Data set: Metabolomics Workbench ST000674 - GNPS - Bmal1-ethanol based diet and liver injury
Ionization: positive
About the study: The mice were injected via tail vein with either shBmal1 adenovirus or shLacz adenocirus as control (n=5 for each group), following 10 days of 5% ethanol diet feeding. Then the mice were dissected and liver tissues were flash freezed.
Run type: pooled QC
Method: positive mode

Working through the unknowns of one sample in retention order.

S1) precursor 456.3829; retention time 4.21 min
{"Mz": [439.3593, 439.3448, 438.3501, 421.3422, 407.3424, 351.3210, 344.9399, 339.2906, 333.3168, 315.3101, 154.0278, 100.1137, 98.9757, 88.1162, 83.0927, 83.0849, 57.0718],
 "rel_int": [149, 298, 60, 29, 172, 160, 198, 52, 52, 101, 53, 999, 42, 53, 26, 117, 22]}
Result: Losses from the precursor: NH3 to 439.3593. Small ions: 83.0849 C6H11+.

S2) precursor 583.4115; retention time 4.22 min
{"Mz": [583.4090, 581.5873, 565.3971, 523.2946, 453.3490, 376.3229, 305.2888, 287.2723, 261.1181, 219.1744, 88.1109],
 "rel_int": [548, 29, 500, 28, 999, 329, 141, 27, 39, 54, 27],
 "ion": ["C32H59N2O5S+ (precursor)", "", "", "", "C29H45N2O2+", "C24H42NO2+", "", "", "", "C15H23O+", ""]}
Result: Ion formula probably C32H59N2O5S+.

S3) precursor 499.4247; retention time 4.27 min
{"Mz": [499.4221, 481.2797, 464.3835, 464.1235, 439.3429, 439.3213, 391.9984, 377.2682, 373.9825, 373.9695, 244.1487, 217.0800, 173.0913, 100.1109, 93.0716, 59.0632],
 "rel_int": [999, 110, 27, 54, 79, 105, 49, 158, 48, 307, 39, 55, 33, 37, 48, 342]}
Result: Ion formula probably C32H55N2O2+. This ion alone may not settle the call.

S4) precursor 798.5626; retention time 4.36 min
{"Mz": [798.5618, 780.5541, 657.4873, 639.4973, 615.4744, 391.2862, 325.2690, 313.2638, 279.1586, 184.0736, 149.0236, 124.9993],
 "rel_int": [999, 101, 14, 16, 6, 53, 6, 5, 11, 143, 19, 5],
 "ion": ["C44H81NO9P+ (precursor)", "C44H79NO8P+", "C37H70O7P+", "", "C35H68O6P+", "C24H39O4+", "", "", "C16H23O4+", "C5H15NO4P+", "C8H5O3+", ""]}
Result: Likely formula C44H80NO9P ([M+H]+, ion C44H81NO9P+). Class: Glycerophospholipids.

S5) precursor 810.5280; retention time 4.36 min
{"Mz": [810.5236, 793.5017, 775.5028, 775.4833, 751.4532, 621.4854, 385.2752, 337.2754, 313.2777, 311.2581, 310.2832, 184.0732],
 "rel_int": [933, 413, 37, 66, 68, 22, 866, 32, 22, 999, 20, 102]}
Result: Losses from the precursor: NH3 to 793.5017. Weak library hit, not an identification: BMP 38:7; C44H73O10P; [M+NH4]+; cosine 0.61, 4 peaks.

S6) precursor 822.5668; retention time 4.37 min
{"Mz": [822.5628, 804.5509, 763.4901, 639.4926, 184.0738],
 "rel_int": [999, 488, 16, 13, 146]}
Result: Ion formula probably C46H81NO9P+. This scan alone may not settle the call.

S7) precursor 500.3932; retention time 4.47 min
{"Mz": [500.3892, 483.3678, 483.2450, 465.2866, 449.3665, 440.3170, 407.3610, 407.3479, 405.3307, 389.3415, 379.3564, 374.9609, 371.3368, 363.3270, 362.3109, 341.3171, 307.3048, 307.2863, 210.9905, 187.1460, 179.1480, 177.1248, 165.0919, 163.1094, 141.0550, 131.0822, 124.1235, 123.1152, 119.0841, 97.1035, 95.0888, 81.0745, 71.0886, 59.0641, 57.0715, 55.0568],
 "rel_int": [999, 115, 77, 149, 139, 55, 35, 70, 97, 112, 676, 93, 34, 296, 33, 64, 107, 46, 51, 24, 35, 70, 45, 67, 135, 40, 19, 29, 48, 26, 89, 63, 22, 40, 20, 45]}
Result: Losses from the precursor: NH3 to 483.3678. Small ions: 165.0919 C10H13O2+, 141.0550 C7H9O3+.

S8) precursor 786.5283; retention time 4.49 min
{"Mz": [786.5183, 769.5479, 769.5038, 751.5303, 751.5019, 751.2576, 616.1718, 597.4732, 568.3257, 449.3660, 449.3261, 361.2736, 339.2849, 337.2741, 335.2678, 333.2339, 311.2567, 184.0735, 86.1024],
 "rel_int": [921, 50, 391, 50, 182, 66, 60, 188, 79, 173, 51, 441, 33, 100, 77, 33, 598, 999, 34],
 "ion": ["", "", "C42H74O10P+", "", "", "", "", "C35H65O7+", "C26H51NO10P+", "", "C27H45O5+", "C23H37O3+", "", "C21H37O3+", "", "", "", "C5H15NO4P+", ""]}
Result: Ion formula probably C42H77NO10P+. Class: Glycerophospholipids.

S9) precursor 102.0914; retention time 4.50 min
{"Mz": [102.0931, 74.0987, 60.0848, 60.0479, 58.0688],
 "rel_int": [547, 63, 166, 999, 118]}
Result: Ion formula probably C5H12NO+.

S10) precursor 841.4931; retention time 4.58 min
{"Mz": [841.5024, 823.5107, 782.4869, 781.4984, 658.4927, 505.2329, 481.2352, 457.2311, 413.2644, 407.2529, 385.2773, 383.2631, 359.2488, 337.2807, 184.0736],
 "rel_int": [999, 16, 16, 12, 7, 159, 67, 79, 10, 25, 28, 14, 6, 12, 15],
 "ion": ["C46H75NaO10P+ (precursor)", "", "", "", "", "C25H39NaO7P+", "", "", "", "C18H41NaO6P+", "", "", "", "", ""]}
Result: Ion formula probably C46H75NaO10P+.

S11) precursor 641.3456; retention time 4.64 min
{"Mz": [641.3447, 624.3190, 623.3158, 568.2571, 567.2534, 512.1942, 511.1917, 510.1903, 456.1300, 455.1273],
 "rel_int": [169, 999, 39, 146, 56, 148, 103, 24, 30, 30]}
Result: Losses from the precursor: NH3 to 624.3190. Ranked ion formulas (unconfirmed): C26H54N2NaO14+, score 0.18.

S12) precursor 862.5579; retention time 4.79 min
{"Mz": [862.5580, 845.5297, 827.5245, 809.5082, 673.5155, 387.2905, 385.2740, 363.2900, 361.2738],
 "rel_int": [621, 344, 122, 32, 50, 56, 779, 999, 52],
 "ion": ["C48H81NO10P+ (precursor)", "", "C48H76O9P+", "", "", "C25H39O3+", "", "C23H39O3+", "C23H37O3+"]}
Result: Ion formula probably C48H81NO10P+.

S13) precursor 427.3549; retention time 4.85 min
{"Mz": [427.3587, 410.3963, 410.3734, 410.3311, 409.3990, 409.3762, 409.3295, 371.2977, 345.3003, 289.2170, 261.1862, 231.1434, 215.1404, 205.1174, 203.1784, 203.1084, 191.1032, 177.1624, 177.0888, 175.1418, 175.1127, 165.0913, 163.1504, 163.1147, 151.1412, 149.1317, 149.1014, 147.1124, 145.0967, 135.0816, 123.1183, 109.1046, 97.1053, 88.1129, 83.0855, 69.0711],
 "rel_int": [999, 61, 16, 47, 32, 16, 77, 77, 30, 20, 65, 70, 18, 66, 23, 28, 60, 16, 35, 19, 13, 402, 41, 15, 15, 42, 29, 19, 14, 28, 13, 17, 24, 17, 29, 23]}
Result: Ion formula probably C29H47O2+.

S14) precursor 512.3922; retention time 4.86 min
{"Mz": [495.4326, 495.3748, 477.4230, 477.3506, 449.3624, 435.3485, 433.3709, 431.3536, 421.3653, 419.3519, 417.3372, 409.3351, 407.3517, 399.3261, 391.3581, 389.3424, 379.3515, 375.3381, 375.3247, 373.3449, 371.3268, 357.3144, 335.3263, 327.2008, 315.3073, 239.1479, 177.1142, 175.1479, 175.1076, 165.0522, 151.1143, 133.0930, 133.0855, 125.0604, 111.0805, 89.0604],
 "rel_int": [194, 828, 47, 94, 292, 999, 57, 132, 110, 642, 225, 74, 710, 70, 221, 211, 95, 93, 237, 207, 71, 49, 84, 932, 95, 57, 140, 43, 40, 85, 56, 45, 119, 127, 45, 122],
 "ion": ["", "", "", "", "C28H49O4+", "C27H47O4+", "", "C28H47O3+", "", "C27H47O3+", "C27H45O3+", "", "C26H47O3+", "C27H43O2+", "C26H47O2+", "C26H45O2+", "", "", "C25H43O2+", "", "", "", "", "", "", "", "", "C13H19+", "", "", "", "", "", "C7H9O2+", "C7H11O+", ""]}
Result: Ion formula probably C29H54NO6+.

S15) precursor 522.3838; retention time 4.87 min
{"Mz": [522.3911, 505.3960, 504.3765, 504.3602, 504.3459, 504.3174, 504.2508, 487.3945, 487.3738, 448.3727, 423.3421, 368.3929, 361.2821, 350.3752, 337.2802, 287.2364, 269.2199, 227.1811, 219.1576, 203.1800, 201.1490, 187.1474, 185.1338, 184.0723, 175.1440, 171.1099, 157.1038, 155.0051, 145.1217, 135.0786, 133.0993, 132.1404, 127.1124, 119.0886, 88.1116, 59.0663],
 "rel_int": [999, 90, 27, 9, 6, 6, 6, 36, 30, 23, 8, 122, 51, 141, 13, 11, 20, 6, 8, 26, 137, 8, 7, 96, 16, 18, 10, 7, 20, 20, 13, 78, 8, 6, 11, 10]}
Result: Losses from the precursor: H2O to 504.3765. Small ions: 127.1124 C8H15O+, 88.1116 C5H14N+.

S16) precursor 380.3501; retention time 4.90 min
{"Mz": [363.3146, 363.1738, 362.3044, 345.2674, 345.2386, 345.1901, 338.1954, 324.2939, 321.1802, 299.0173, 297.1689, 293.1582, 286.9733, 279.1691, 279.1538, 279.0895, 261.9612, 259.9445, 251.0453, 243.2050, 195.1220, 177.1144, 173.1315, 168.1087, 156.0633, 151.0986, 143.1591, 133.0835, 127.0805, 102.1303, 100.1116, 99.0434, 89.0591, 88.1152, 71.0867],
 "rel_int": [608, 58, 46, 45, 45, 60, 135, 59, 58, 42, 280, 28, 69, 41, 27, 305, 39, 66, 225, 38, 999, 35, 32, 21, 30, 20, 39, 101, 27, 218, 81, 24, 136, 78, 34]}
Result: Small ions: 100.1116 C6H14N+, 89.0591 C4H9O2+.
